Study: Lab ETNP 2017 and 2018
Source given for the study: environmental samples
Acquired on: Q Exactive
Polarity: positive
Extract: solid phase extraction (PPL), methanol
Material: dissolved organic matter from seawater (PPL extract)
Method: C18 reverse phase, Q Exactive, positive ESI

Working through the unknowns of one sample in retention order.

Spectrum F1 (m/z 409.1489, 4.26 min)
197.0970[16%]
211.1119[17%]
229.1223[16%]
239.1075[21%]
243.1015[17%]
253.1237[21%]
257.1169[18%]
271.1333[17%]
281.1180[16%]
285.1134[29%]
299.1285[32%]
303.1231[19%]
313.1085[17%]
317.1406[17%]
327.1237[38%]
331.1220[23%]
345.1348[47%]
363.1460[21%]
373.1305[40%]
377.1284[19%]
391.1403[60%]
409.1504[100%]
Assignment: Tentatively Eurycomanone, C=C1C(O)C2(O)OCC34C(CC5C(C)=CC(=O)C(O)C5(C)C23)OC(=O)C(O)C14O or a related isomer (C20H24O9, [M+H]+).
Peaks:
197.0970 C14H13O+
211.1119 C15H15O+
229.1223 C15H17O2+
239.1075 C16H15O2+
243.1015 C15H15O3+
257.1169 C16H17O3+
271.1333 C17H19O3+
281.1180 C18H17O3+
299.1285 C18H19O4+
303.1231 C17H19O5+
327.1237 C19H19O5+ (loss of CH6O4)
391.1403 C20H23O8+ (loss of H2O)
409.1504 precursor
Possible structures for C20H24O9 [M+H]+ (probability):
19% Eurycomanone, C=C1C(O)C2(O)OCC34C(CC5C(C)=CC(=O)C(O)C5(C)C23)OC(=O)C(O)C14O
9% CC1C(=O)OC2C(O)C34C5CC(C(C)(C)C)C36CC(=O)OC6OC4(C(=O)O5)C12O
7% CC1=CC(=O)C(O)C2(C)C1CC1OC(=O)C(O)C3(O)C(C)C4(O)C(=O)OCC13C42
65% none of these

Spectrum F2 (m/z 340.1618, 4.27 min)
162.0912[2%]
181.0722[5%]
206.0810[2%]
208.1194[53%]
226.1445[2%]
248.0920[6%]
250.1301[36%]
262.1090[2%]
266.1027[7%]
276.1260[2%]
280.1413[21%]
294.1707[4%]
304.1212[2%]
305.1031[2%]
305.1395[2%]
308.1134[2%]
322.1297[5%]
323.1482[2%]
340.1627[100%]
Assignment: Neutral losses: C2H4O2 to 280.1413, C5H8O4 to 208.1194.

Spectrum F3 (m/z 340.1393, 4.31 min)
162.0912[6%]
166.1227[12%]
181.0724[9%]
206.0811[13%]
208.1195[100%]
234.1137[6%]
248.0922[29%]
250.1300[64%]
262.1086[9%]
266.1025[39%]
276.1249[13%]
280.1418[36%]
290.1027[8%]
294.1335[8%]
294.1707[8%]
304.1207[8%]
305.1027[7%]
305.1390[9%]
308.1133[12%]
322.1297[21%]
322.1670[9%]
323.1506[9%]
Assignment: Composition C16H22NO7+; not identified further. A better scan would help confirm this.

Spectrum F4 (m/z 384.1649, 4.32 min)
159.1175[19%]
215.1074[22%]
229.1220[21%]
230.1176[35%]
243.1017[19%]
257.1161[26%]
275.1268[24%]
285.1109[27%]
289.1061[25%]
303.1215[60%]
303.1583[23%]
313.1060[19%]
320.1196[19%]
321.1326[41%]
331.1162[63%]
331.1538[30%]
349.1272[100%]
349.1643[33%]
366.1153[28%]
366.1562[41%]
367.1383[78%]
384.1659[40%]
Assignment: Composition C18H26NO8+; not identified further.

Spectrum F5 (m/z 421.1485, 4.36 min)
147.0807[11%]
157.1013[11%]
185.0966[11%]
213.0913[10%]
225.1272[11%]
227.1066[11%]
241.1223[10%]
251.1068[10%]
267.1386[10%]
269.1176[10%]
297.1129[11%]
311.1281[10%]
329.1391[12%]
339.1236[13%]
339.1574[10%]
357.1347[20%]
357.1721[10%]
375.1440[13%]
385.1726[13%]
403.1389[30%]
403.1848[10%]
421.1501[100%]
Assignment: Ion formula probably C21H25O9+. A better scan would help confirm this.
Peaks:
147.0807 C10H11O+
157.1013 C12H13+
185.0966 C13H13O+
213.0913 C14H13O2+
225.1272 C16H17O+
227.1066 C15H15O2+
241.1223 C16H17O2+
251.1068 C17H15O2+
267.1386 C18H19O2+
269.1176 C17H17O3+
297.1129 C18H17O4+
311.1281 C19H19O4+
329.1391 C19H21O5+ (loss of C2H4O4)
339.1236 C20H19O5+ (loss of CH6O4)
375.1440 C20H23O7+ (loss of CH2O2)
403.1389 C21H23O8+ (loss of H2O)
421.1501 precursor

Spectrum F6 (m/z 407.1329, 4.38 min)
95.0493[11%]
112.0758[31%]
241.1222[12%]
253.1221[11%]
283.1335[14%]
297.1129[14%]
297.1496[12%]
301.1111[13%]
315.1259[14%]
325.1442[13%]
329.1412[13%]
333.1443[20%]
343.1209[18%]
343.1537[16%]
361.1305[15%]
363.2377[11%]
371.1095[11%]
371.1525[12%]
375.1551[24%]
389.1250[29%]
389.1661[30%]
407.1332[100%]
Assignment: Ion formula probably C20H23O9+. A better scan would help confirm this.

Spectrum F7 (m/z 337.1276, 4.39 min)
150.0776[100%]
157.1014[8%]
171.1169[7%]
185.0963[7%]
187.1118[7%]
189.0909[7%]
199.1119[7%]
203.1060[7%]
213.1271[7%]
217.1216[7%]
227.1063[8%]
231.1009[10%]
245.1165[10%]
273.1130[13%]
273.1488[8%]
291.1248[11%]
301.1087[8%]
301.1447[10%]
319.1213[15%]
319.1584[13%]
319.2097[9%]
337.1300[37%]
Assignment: Ion formula probably C17H21O7+. A better scan would help confirm this.

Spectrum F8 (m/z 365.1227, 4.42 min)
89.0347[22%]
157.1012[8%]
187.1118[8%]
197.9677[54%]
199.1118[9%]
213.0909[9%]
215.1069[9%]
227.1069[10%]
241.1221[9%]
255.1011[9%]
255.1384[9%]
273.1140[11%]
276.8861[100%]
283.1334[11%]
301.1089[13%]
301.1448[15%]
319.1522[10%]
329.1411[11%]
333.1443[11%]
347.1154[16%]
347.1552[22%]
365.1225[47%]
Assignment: Ion formula probably C18H21O8+. A better scan would help confirm this.
